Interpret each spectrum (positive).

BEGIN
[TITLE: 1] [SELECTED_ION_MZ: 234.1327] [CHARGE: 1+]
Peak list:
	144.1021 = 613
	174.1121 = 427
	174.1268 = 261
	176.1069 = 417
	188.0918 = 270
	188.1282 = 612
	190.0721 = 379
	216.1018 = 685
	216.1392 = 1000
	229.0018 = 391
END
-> Tentative composition C10H20NO5+. A better scan would help confirm this. RT = 43 s

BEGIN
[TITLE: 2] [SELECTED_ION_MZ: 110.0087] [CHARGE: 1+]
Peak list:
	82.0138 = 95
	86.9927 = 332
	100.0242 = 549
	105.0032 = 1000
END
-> Likely magnesium adduct ion: MgC3H4NO2+. Confidence 0.96. RT = 26 s

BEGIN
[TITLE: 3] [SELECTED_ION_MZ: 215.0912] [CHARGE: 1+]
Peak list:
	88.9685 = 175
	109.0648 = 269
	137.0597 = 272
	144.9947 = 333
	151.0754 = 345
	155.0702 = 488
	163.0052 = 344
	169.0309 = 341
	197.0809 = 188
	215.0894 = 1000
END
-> Neutral losses: H2O to 197.0809, C2H4O2 to 155.0702, CH2O2 + H2O to 151.0754. Small ions: 155.0702 C8H11O3+, 151.0754 C9H11O2+, 137.0597 C8H9O2+, 109.0648 C7H9O+. Formula: undetermined. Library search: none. RT = 56 s

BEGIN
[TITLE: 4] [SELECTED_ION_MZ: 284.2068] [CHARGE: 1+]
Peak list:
	89.0598 = 916 = C4H9O2+
	133.0859 = 674 = C6H13O3+
	151.0966 = 49 = C6H15O4+
	177.1122 = 104
	195.1231 = 57 = C8H19O5+ loss of C4H11NO
	239.1490 = 1000 = C10H23O6+ loss of C2H7N
END
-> [M+NH4]+ of C12H26O6; best candidate, uncertain: 3,6,9,12,15-Pentaoxaheptadecan-1-ol, CCOCCOCCOCCOCCOCCO. Likely class: Organooxygen compounds. Confidence 0.55. RT = 53 s.
Chance of each structure for C12H26O6 [M+NH4]+: 3,6,9,12,15-Pentaoxaheptadecan-1-ol, CCOCCOCCOCCOCCOCCO (55%) | something else (45%)

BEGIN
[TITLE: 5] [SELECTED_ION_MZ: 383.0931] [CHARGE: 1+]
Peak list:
	185.0424 = 146 = C6H10NaO5+
	221.0422 = 128 = C9H10NaO5+
	221.0605 = 23
	250.1186 = 35
	251.1223 = 86
	348.8147 = 25
	383.0947 = 1000 = C15H20NaO10+ precursor
END
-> Likely COc1cc(C(=O)OC2OC(CO)C(O)C(O)C2O)cc(O)c1OC or a close isomer (C15H20O10, [M+Na]+). Confidence 0.82. RT = 55 s.
Chance of each structure for C15H20O10 [M+Na]+: Glucosyringic acid, COc1cc(C(=O)O)cc(OC)c1OC1OC(CO)C(O)C(O)C1O (9%) | Benzoic acid + 1O, 2MeO, O-Hex, COc1cc(C(=O)OC2OC(CO)C(O)C(O)C2O)cc(OC)c1O (8%) | COc1cc(C(=O)OC2OC(CO)C(O)C(O)C2O)cc(O)c1OC (4%) | something else (79%)

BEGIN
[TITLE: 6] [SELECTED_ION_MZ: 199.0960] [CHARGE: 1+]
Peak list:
	95.0491 = 708 = C6H7O+
	109.0648 = 221 = C7H9O+ loss of C3H6O3
	111.0805 = 122 = C7H11O+ loss of C3H4O3
	123.0439 = 159 = C7H7O2+ loss of C3H8O2
	135.0804 = 129
	139.0753 = 200 = C8H11O2+ loss of C2H4O2
	140.0467 = 1000 = C7H8O3+•
	153.0912 = 190 = C9H13O2+ loss of CH2O2
	155.0702 = 189 = C8H11O3+ loss of C2H4O
	199.0947 = 203 = C10H15O4+ precursor
END
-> C10H15O4+; most likely C10H14O4 as [M+H]+. No structure assigned. A better scan would help confirm this. Confidence 0.76. RT = 48 s

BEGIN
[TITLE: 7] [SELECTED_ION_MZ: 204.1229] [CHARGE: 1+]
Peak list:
	81.0700 = 219 = C6H9+
	86.0602 = 337 = C4H8NO+
	96.0444 = 183 = C5H6NO+
	114.0549 = 184 = C5H8NO2+ loss of C4H10O2
	130.0862 = 301 = C6H12NO2+ loss of C3H6O2
	141.0909 = 478 = C8H13O2+ loss of CH5NO2
	158.1173 = 229 = C8H16NO2+ loss of CH2O2
	168.1384 = 731
	169.0857 = 316 = C9H13O3+ loss of H2O + NH3
	186.1488 = 1000
END
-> Tentative composition C9H18NO4+. Confidence 0.89. RT = 50 s

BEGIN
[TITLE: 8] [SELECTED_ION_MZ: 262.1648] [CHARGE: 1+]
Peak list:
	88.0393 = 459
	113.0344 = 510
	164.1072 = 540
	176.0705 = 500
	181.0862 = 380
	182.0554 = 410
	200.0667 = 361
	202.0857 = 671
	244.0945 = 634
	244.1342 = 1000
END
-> Tentative composition C12H24NO5+. A better scan would help confirm this. RT = 45 s

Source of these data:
Source given for the study: Homo sapiens
Mass spectrometer: Q Exactive
This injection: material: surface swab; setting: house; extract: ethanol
Project: Homechem LCMS data
Tags: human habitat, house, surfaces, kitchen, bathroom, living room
